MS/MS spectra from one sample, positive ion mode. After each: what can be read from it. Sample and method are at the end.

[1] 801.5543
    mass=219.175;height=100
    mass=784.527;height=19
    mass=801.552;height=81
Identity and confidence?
[M+NH4]+ of C48H69N3O6; best candidate, uncertain: Irganox 3114, CC(C)(C)c1cc(Cn2c(=O)n(Cc3cc(C(C)(C)C)c(O)c(C(C)(C)C)c3)c(=O)n(Cc3cc(C(C)(C)C)c(O)c(C(C)(C)C)c3)c2=O)cc(C(C)(C)C)c1O. Class: Benzene and substituted derivatives. It comes off at 5.6 min.
Candidates for C48H69N3O6 [M+NH4]+, with the chance of each: Irganox 3114, CC(C)(C)c1cc(Cn2c(=O)n(Cc3cc(C(C)(C)C)c(O)c(C(C)(C)C)c3)c(=O)n(Cc3cc(C(C)(C)C)c(O)c(C(C)(C)C)c3)c2=O)cc(C(C)(C)C)c1O: 65%; other: 35%
Fragment ions: 801.552 C48H73N4O6+ (precursor); 784.527 C48H70N3O6+ (NH3 lost); 219.175 C15H23O+

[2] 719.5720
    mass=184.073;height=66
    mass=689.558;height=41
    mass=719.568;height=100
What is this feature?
Likely formula C39H79N2O7P ([M+H]+, ion C39H80N2O7P+). It comes off at 5.7 min.
Fragment ions: 719.568 C39H80N2O7P+ (precursor); 689.558 C38H78N2O6P+ (CH2O lost); 184.073 C5H15NO4P+

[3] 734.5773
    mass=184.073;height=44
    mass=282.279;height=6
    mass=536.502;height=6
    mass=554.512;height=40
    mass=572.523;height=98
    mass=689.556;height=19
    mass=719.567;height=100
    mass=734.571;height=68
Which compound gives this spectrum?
Losses from the precursor: CH3NO to 689.556, C6H10O5 to 572.523, C6H12O6 to 554.512. No confident formula. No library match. It comes off at 5.7 min.

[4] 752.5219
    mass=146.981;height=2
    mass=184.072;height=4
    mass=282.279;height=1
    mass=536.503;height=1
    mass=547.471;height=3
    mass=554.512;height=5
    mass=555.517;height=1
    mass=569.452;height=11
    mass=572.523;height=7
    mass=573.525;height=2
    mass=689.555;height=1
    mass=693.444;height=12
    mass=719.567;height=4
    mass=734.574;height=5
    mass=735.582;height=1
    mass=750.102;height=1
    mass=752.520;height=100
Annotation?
Probably PC 32:2, C40H76NO8P, as [M+Na]+. It comes off at 5.7 min.
Fragment ions: 752.520 C40H76NNaO8P+ (precursor); 693.444 C37H67NaO8P+ (C3H9N lost); 572.523 C34H70NO5+; 554.512 C34H68NO4+; 282.279 C18H36NO+; 146.981 C2H5NaO4P+

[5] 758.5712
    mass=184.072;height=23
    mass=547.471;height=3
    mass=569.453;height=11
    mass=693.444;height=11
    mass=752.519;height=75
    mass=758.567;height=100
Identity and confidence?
Best ion formula, uncertain: C42H81NO8P+. A better scan would help confirm this. It comes off at 5.7 min.

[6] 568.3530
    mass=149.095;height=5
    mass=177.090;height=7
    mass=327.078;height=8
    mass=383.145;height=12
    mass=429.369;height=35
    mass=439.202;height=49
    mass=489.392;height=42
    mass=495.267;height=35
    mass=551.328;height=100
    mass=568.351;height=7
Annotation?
Likely formula C34H47O4P ([M+NH4]+, ion C34H51NO4P+). A better scan would help confirm this. It comes off at 5.7 min.
Candidates for C34H47O4P [M+NH4]+, with the chance of each: bis(2,4-ditert-butylphenyl) phenyl phosphate, CC(C)(C)c1ccc(OP(=O)(Oc2ccccc2)Oc2ccc(C(C)(C)C)cc2C(C)(C)C)c(C(C)(C)C)c1: 16%; CC(C)(C)c1ccc(OP(=O)(Oc2ccc(C(C)(C)C)cc2)Oc2ccc(C(C)(C)C)cc2C(C)(C)C)cc1 (in silico): 8%; other: 76%
Fragment ions: 568.351 C34H51NO4P+ (precursor); 551.328 C34H48O4P+ (NH3 lost); 495.267 C30H40O4P+ (C4H11N lost); 439.202 C26H32O4P+; 327.078 C18H16O4P+; 149.095 C10H13O+

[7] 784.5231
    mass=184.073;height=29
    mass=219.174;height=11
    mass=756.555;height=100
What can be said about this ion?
Best ion formula, uncertain: C48H70N3O6+. A better scan would help confirm this. Much of the strong signal is not assigned to this ion. It comes off at 5.7 min.

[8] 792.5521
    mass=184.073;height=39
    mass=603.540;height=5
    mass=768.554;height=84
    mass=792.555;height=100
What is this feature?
Best ion formula, uncertain: C45H79NO8P+. A better scan would help confirm this. It comes off at 5.9 min.

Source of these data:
Organism: Mus musculus
Preparation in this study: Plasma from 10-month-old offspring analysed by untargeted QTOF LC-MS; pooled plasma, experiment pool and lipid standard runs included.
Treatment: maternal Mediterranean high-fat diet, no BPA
Material: plasma
Time: 10 months
Data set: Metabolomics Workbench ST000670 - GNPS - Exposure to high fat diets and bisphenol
